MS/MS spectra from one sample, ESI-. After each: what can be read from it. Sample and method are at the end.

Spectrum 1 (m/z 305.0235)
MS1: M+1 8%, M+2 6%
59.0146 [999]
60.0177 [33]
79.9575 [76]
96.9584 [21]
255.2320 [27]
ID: Probably not a sample metabolite as such: salt cluster ion, C8H12O8Na3-. Elutes at 3.2 min. Energy setting: 35.

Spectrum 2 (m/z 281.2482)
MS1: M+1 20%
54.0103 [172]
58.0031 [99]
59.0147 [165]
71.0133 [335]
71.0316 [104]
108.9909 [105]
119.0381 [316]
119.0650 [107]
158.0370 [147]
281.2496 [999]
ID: Tentative composition C18H33O2-. Elutes at 3.2 min. Energy setting: 35.

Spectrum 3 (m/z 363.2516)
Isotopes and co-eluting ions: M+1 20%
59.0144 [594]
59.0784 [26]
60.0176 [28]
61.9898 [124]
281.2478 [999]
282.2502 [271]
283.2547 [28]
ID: Small ions: 59.0144 C2H3O2-. Elutes at 3.2 min. Energy setting: 35.

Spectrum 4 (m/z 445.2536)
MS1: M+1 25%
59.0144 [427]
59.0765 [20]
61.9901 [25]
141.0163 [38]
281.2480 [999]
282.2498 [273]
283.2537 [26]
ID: Tentative formulas, best first: C25H37N2O3S- 0.13. Small ions: 59.0144 C2H3O2-. Elutes at 3.3 min. Energy setting: 35.

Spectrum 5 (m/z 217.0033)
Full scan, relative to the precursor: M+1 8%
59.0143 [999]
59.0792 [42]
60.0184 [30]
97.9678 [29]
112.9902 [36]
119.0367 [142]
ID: Tentative formulas, best first: C5H5N4O4S- 0.34. Small ions: 59.0143 C2H3O2-. Elutes at 3.3 min. Energy setting: 35.

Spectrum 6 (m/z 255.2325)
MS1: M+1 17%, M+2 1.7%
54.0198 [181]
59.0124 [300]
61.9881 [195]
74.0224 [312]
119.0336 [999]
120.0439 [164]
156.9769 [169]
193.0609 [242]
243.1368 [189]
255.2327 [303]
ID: Tentative composition C16H31O2-. Much of the strong signal is not assigned to this ion. Elutes at 3.3 min. Energy setting: 35.

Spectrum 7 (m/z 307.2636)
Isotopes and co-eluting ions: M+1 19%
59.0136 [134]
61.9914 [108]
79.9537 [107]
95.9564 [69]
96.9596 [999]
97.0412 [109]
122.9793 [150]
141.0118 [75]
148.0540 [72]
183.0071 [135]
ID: Tentative composition C20H35O2-. Much of the strong signal is not assigned to this ion. Elutes at 3.5 min. Energy setting: 35.

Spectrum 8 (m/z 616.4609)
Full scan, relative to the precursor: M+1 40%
350.2361 [999] (C17H36NO4S-)
350.3859 [44]
351.2403 [198]
352.2356 [73]
616.4601 [114] (C34H66NO6S- (precursor))
ID: Tentative composition C34H66NO6S-. Likely class: Fatty Acyls. Elutes at 3.6 min. Energy setting: 35.
Possible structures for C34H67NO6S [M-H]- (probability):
  CC(C)CCCCCCCC=CCCC(O)CC(=O)NC(CS(=O)(=O)O)C(O)CCCCCCCCCCCC(C)C: 0.13
  other: 0.87

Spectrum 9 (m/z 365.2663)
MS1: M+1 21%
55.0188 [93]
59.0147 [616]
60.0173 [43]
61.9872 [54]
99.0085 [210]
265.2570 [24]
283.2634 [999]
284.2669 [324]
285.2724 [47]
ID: Small ions: 99.0085 C4H3O3-, 55.0188 C3H3O-. Elutes at 3.7 min. Energy setting: 35.

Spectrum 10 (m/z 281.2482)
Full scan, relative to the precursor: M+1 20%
59.0136 [999] (C2H3O2-)
61.9918 [94]
93.0408 [76]
100.0489 [61]
119.0358 [674]
119.0913 [116]
159.0257 [91]
265.2515 [185]
266.2633 [71]
267.0731 [63]
ID: Tentative composition C18H33O2-. Elutes at 3.8 min. Energy setting: 35.

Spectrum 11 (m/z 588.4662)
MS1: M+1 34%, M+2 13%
79.9576 [12]
80.9659 [14] (HO3S-)
333.2083 [17]
347.2255 [7] (C18H35O4S-)
350.2359 [6] (C17H36NO4S-)
588.4653 [999] (C33H66NO5S- (precursor))
ID: Likely formula C33H67NO5S ([M-H]-, ion C33H66NO5S-). Likely class: Fatty Acyls. Elutes at 3.8 min. Energy setting: 35.
Possible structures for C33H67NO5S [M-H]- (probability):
  2-(hexadecanoylamino)-3-hydroxyheptadecane-1-sulfonic acid, CCCCCCCCCCCCCCCC(=O)NC(CS(=O)(=O)O)C(O)CCCCCCCCCCCCCC: 0.28
  3-hydroxy-2-(pentadecanoylamino)octadecane-1-sulfonic acid, CCCCCCCCCCCCCCCC(O)C(CS(=O)(=O)O)NC(=O)CCCCCCCCCCCCCC: 0.04
  other: 0.68

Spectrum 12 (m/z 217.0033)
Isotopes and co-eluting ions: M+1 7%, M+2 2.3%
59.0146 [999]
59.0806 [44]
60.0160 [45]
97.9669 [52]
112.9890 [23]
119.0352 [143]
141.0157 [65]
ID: Tentative formulas, best first: C4H11O6P2- 0.48. Small ions: 59.0146 C2H3O2-. Elutes at 3.9 min. Energy setting: 35.

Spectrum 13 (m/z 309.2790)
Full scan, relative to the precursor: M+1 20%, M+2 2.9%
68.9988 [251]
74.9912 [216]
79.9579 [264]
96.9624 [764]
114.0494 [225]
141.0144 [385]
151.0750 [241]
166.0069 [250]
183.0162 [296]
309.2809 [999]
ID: No confident match or formula. Elutes at 3.9 min. Energy setting: 35.

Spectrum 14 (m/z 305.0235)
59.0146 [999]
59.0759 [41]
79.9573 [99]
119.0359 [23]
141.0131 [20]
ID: Probably not a sample metabolite as such: salt cluster ion, C8H12O8Na3-. Elutes at 3.9 min. Energy setting: 35.

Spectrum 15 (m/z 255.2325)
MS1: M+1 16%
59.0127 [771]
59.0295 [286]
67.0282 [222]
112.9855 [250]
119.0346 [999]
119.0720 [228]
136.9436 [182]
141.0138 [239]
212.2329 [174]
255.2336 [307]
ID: Tentative composition C16H31O2-. Much of the strong signal is not assigned to this ion. Elutes at 4.0 min. Energy setting: 35.

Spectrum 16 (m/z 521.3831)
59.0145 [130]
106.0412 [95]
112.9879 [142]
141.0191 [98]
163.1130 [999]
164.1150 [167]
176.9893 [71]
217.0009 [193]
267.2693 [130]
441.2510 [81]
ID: Small ions: 163.1130 C11H15O-, 106.0412 C5H4N3-, 59.0145 C2H3O2-. Elutes at 4.0 min. Energy setting: 35.

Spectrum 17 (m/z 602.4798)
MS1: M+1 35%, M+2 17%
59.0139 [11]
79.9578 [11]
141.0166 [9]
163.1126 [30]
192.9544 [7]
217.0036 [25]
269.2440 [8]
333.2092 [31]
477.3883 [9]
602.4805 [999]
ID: Small ions: 163.1126 C11H15O-, 59.0139 C2H3O2-. Elutes at 4.1 min. Energy setting: 35.

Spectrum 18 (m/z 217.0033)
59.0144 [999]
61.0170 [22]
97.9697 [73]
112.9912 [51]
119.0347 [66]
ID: Tentative formulas, best first: C4H11O6P2- 0.64; C5H5N4O4S- 0.33. Top candidate: [M-H]- of C4H12O6P2. Small ions: 59.0144 C2H3O2-. Elutes at 4.4 min. Energy setting: 35.

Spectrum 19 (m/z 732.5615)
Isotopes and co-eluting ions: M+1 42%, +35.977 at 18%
59.0148 [611] (C2H3O2-)
71.0143 [294] (C3H3O2-)
89.0247 [999] (C3H5O3-)
101.0246 [368] (C4H5O3-)
113.0248 [222] (C5H5O3-)
119.0344 [523] (C4H7O4-)
143.0344 [100] (C6H7O4-)
326.2695 [955] (C19H36NO3-)
327.2732 [269]
570.5042 [143] (C38H66O3-•)
ID: Likely formula C40H79NO10 ([M-H]-, ion C40H78NO10-). Elutes at 4.5 min. Energy setting: 35.

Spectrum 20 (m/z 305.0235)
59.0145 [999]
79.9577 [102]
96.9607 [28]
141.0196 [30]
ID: Probably not a sample metabolite as such: salt cluster ion, C8H12O8Na3-. Elutes at 4.5 min. Energy setting: 35.

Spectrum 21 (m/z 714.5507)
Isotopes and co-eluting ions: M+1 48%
59.0146 [783] (C2H3O2-)
71.0134 [349] (C3H3O2-)
89.0243 [999] (C3H5O3-)
101.0251 [403] (C4H5O3-)
113.0246 [169] (C5H5O3-)
119.0349 [395] (C4H7O4-)
534.4879 [427] (C34H64NO3-)
535.4869 [301] (C38H63O-)
552.4927 [202] (C38H64O2-•)
714.5485 [171] (C40H76NO9- (precursor))
ID: Likely formula C40H77NO9 ([M-H]-, ion C40H76NO9-). Elutes at 4.8 min. Energy setting: 35.

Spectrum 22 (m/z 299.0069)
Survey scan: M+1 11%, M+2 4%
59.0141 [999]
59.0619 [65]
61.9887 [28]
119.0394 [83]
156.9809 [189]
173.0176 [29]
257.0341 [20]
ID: Small ions: 59.0619 C2H7N2-, 59.0141 C2H3O2-. Elutes at 4.9 min. Energy setting: 35.

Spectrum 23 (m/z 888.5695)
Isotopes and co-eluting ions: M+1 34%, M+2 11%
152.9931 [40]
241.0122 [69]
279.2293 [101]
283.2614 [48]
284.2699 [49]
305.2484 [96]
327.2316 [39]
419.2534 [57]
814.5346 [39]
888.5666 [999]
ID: Tentative composition C47H84O13P-. What was isolated is the M+1 isotope of that ion. Elutes at 4.9 min. Energy setting: 35.

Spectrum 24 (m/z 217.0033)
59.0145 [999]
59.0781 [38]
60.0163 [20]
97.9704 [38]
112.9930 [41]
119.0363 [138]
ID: Tentative formulas, best first: C4H11O6P2- 0.56; C5H5N4O4S- 0.31. Top candidate: [M-H]- of C4H12O6P2. Small ions: 59.0145 C2H3O2-. Elutes at 4.9 min. Energy setting: 35.

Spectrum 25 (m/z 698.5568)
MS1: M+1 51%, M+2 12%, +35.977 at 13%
59.0147 [700] (C2H3O2-)
71.0157 [278]
85.0305 [96]
89.0243 [999] (C3H5O3-)
101.0238 [552] (C4H5O3-)
113.0232 [289]
119.0337 [317]
296.2573 [95]
536.5026 [577] (C34H66NO3-)
537.5081 [253]
ID: Tentative composition C40H76NO8-. Another ion of the same compound would help confirm this. Elutes at 5.0 min. Energy setting: 35.

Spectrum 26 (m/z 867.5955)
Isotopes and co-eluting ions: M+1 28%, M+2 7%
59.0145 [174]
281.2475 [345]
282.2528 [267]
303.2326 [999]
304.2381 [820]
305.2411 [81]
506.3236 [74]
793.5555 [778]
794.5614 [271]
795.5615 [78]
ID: Composition C48H85NO10P-; not identified further. What was isolated is the M+1 isotope of that ion. Elutes at 5.4 min. Energy setting: 35.

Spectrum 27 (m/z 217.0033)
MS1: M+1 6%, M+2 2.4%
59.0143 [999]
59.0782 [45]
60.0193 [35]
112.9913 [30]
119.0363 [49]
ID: Tentative formulas, best first: C5H5N4O4S- 0.47. Small ions: 59.0143 C2H3O2-. Elutes at 5.6 min. Energy setting: 35.

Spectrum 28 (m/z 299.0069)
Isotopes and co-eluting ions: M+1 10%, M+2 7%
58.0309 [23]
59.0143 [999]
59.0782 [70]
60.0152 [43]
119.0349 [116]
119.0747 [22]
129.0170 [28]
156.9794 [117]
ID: Composition C22H4P-; not identified further. May be an in-source fragment. Much of the strong signal is not assigned to this ion. Elutes at 5.7 min. Energy setting: 35.

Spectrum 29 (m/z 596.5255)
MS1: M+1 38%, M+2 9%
59.0143 [999] (C2H3O2-)
237.2226 [569] (C16H29O-)
254.2482 [261] (C16H32NO-)
255.2343 [287]
263.2374 [228] (C18H31O-)
280.2640 [917] (C18H34NO-)
281.2710 [203]
506.4928 [163] (C33H64NO2- (loss of C3H6O3))
536.5038 [353] (C34H66NO3- (loss of C2H4O2))
537.5035 [221]
ID: Tentatively the lipid Cer 34:1;O2 (C34H67NO3, [M+CH3COO]-). Elutes at 5.8 min. Energy setting: 35.

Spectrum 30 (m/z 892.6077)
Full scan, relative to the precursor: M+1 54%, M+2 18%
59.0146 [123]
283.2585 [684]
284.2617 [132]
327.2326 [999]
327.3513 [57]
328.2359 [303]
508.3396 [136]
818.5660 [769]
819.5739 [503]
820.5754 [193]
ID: Likely the lipid PC 40:6 (C48H84NO8P, [M+CH3COO]-). Elutes at 5.9 min. Energy setting: 35.

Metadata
Instrument: Agilent 6530 QTOF
Preparation in this study: Serum extracted with chloroform/methanol/water; aqueous phase for metabolomics, organic phase for lipidomics; reversed-phase C18, Agilent 6530 QTOF, MS-only mode with pooled QC MS/MS.
Method: lipidomics, negative mode, reversed phase C18, Agilent 6530 QTOF
Run type: pooled QC
This injection: chromatography: Reversed phase; Agilent ZORBAX Eclipse Plus C18 (50 x 2.1mm,1.8um); material: Blood (serum); sample source: Serum
Dataset: A multi-omic census reveals obesity-associated microRNA miR-let-7 as novel instigator of adipose mitochondrial dysfunction and of intergenerational metabolic decline.
